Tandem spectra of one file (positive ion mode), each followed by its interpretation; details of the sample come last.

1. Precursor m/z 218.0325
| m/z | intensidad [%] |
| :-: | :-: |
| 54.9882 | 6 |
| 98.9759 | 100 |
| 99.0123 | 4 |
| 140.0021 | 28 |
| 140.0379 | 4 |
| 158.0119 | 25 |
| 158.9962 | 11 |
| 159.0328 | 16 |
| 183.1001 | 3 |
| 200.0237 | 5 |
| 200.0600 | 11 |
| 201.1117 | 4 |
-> Reads as calcium adduct ion (CaC6H12NO5+). tR 19.0 min.

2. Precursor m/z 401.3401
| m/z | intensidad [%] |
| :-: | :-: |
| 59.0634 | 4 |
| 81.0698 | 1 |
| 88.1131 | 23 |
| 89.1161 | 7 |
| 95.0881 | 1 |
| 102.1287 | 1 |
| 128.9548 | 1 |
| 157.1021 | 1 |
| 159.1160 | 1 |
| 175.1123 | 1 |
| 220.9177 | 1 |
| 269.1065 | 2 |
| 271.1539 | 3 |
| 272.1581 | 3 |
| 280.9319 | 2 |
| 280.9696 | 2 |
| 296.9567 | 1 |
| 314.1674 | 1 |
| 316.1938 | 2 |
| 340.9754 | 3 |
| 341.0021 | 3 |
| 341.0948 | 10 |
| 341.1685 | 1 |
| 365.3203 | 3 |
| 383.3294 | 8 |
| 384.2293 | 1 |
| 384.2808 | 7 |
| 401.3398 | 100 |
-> Mass differences fit H2O to 383.3294, 2 H2O to 365.3203. By mass alone: 88.1131 C5H14N+, 81.0698 C6H9+. tR 17.5 min.

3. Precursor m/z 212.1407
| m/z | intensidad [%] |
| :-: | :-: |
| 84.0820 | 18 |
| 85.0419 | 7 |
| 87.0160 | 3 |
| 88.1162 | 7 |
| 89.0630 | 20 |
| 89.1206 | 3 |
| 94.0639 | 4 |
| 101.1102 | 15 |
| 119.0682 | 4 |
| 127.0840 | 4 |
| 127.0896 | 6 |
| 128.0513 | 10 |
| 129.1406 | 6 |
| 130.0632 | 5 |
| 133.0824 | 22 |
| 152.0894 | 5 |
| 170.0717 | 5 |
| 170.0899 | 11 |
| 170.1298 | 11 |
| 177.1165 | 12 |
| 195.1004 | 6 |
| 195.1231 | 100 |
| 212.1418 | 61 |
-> Mass differences fit C2H2O to 170.1298. By mass alone: 84.0820 C5H10N+. Often a marker: 84.0820 (lysine or pipecolate immonium); isomers are possible. tR 18.0 min.

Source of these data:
Organism or sample type: Mus musculus
Enos background: +/+
Health: diabetic
Genotype: db/db
Material: retina
Project: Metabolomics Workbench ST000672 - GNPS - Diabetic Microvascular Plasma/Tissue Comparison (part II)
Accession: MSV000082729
